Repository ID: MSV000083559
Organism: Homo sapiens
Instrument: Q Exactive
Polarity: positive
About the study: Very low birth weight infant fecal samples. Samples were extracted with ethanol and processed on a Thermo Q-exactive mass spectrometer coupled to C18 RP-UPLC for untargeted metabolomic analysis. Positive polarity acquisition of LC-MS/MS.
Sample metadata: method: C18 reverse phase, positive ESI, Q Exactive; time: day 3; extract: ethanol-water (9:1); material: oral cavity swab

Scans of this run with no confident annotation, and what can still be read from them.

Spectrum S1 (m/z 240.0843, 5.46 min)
59.050 / 6 <C3H7O+ (C6H8NNaO4 lost)>; 73.029 / 5 <C3H5O2+ (C6H10NNaO3 lost)>; 85.029 / 4; 86.060 / 5 <C4H8NO+ (C5H7NaO4 lost)>; 87.044 / 71 <C4H7O2+ (C5H8NNaO3 lost)>; 89.060 / 9 <C4H9O2+ (C5H6NNaO3 lost)>; 105.034 / 7 <C7H5O+ (C2H10NNaO4 lost)>; 133.086 / 3; 158.081 / 29 <C7H12NO3+ (C2H3NaO2 lost)>; 163.075 / 5; 172.097 / 100 <C8H14NO3+ (CHNaO2 lost)>; 173.101 / 11; 240.085 / 9 <precursor>
Assignment: C9H15NNaO5+; most likely C9H15NO5 as [M+Na]+. No structure assigned. This ion alone may not settle the call.

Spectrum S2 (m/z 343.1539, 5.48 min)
80.948 / 15; 105.034 / 66 <C7H5O+>; 106.037 / 5; 107.967 / 9; 133.086 / 5; 163.076 / 100 <C10H11O2+ (C10H12O3 lost)>; 164.079 / 9; 281.248 / 5
Assignment: [M+H]+ of C20H22O5; best candidate, uncertain: Di(propylene glycol) dibenzoate, CC(COCC(C)OC(=O)c1ccccc1)OC(=O)c1ccccc1. Class: Benzene and substituted derivatives.
Possible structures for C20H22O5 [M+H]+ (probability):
- Di(propylene glycol) dibenzoate, CC(COCC(C)OC(=O)c1ccccc1)OC(=O)c1ccccc1, p=0.59
- 2-(2-benzoyloxypropoxy)propyl benzoate, CC(COC(=O)c1ccccc1)OCC(C)OC(=O)c1ccccc1, p=0.11
- 3-(3-benzoyloxypropoxy)propyl benzoate, O=C(OCCCOCCCOC(=O)c1ccccc1)c1ccccc1, p=0.10
- 2-(1-benzoyloxypropan-2-yloxy)propyl benzoate, CC(COC(=O)c1ccccc1)OC(C)COC(=O)c1ccccc1, p=0.09
- none of these, p=0.11

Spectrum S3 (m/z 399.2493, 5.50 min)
55.055 / 35 <C4H7+>; 57.070 / 77 <C4H9+>; 59.049 / 9 <C3H7O+>; 67.054 / 9 <C5H7+>; 69.070 / 8 <C5H9+>; 73.029 / 13 <C3H5O2+>; 81.070 / 31 <C6H9+>; 83.086 / 57 <C6H11+>; 83.090 / 8; 85.065 / 13 <C5H9O+>; 89.060 / 12 <C4H9O2+>; 90.977 / 11; 95.085 / 32 <C7H11+>; 98.984 / 12 <H4O4P+>; 101.096 / 42 <C6H13O+>; 109.065 / 10 <C7H9O+>; 109.101 / 14 <C8H13+>; 121.102 / 11 <C9H13+>; 123.080 / 8; 123.117 / 9 <C9H15+>; 127.076 / 35 <C7H11O2+>; 143.010 / 14 <C2H8O5P+>; 184.889 / 12; 199.073 / 100 <C6H16O5P+>; 299.161 / 28 <C12H28O6P+ (C6H12O lost)>; 319.303 / 9; 337.310 / 34; 363.326 / 34
Assignment: Likely Tri(butoxyethyl)phosphate, CCCCOCCOP(=O)(OCCOCCCC)OCCOCCCC (C18H39O7P, [M+H]+).
Possible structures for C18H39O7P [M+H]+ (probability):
- Tri(butoxyethyl)phosphate, CCCCOCCOP(=O)(OCCOCCCC)OCCOCCCC, p=0.83
- none of these, p=0.17

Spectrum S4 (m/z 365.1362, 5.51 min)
57.034 / 3 <C3H5O+>; 57.071 / 7 <C4H9+>; 64.016 / 3; 69.070 / 4 <C5H9+>; 71.086 / 12 <C5H11+>; 73.029 / 22 <C3H5O2+>; 80.948 / 3; 81.070 / 4 <C6H9+>; 85.101 / 5 <C6H13+>; 87.044 / 3 <C4H7O2+>; 89.060 / 16; 90.977 / 3; 95.085 / 10 <C7H11+>; 109.101 / 11 <C8H13+>; 121.101 / 4 <C9H13+>; 123.117 / 5 <C9H15+>; 151.097 / 6 <C6H15O4+>; 162.042 / 3; 184.890 / 3; 195.122 / 3; 231.964 / 3; 319.223 / 5; 365.136 / 100 <precursor>
Assignment: [M+Na]+ of C20H22O5; best candidate, uncertain: Di(propylene glycol) dibenzoate, CC(COCC(C)OC(=O)c1ccccc1)OC(=O)c1ccccc1. Class: Benzene and substituted derivatives. This ion alone may not settle the call.

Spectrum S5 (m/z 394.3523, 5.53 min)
57.070 / 79 <C4H9+>; 59.991 / 25; 69.070 / 10 <C5H9+>; 71.086 / 57 <C5H11+>; 81.070 / 10 <C6H9+>; 83.086 / 7 <C6H11+>; 85.101 / 36 <C6H13+>; 89.060 / 100; 90.977 / 13; 93.118 / 5; 95.086 / 26 <C7H11+>; 97.101 / 8 <C7H13+>; 103.948 / 6; 107.070 / 8 <C4H11O3+>; 107.085 / 8 <C8H11+>; 109.101 / 9 <C8H13+>; 116.053 / 37; 123.117 / 11 <C9H15+>; 133.086 / 57; 139.136 / 6; 151.097 / 6 <C6H15O4+>; 172.115 / 62; 184.889 / 6; 195.123 / 64 <C8H19O5+ (C13H29N lost)>; 196.126 / 7; 204.087 / 9; 336.657 / 6; 377.333 / 32
Assignment: Tentative composition C21H48NO5+. A better scan would help confirm this.
Possible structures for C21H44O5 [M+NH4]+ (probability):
- 2-[2-[2-(2-tridecoxyethoxy)ethoxy]ethoxy]ethanol, CCCCCCCCCCCCCOCCOCCOCCOCCO, p=0.21
- none of these, p=0.79

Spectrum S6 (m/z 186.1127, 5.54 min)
57.034 / 4 <C3H5O+ (C6H11NO2 lost)>; 60.045 / 6 <C2H6NO+ (C7H10O2 lost)>; 87.044 / 24 <C4H7O2+ (C5H9NO lost)>; 88.022 / 7; 101.060 / 100 <C5H9O2+ (C4H7NO lost)>; 102.063 / 5; 114.956 / 6; 115.964 / 3; 116.952 / 3; 116.972 / 6; 117.980 / 10; 118.968 / 4; 119.975 / 5; 121.966 / 4; 126.092 / 4 <C7H12NO+ (C2H4O2 lost)>; 132.967 / 3; 134.963 / 3; 161.970 / 4; 186.114 / 24 <precursor>
Assignment: Tentative composition C9H16NO3+.

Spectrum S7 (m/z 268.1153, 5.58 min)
57.070 / 3; 73.029 / 18 <C3H5O2+ (C8H14NNaO3 lost)>; 81.070 / 3; 87.044 / 56 <C4H7O2+ (C7H12NNaO3 lost)>; 90.977 / 10; 95.085 / 5 <C7H11+ (C4H8NNaO5 lost)>; 98.984 / 40; 101.060 / 69 <C5H9O2+ (C6H10NNaO3 lost)>; 172.097 / 75 <C8H14NO3+ (C3H5NaO2 lost)>; 186.113 / 100 <C9H16NO3+ (C2H3NaO2 lost)>; 187.115 / 12; 194.078 / 3; 195.122 / 5; 249.147 / 3; 251.199 / 3; 268.116 / 23 <precursor>
Assignment: C11H19NNaO5+; most likely C11H19NO5 as [M+Na]+. No structure assigned. Class: Carboxylic acids and derivatives. This ion alone may not settle the call.

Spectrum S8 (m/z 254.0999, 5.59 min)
87.044 / 56 <C4H7O2+ (C6H10NNaO3 lost)>; 172.097 / 100 <C8H14NO3+ (C2H3NaO2 lost)>; 173.101 / 10; 186.112 / 3; 194.079 / 5 <C8H13NNaO3+ (C2H4O2 lost)>; 254.100 / 14 <precursor>
Assignment: [M+Na]+ of C10H17NO5; best candidate, uncertain: 2-[acetyl(2-acetyloxyethyl)amino]ethyl acetate, CC(=O)OCCN(CCOC(C)=O)C(C)=O. Class: Carboxylic acids and derivatives.
Possible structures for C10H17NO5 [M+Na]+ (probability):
- 2-[acetyl(2-acetyloxyethyl)amino]ethyl acetate, CC(=O)OCCN(CCOC(C)=O)C(C)=O, p=0.65
- none of these, p=0.35
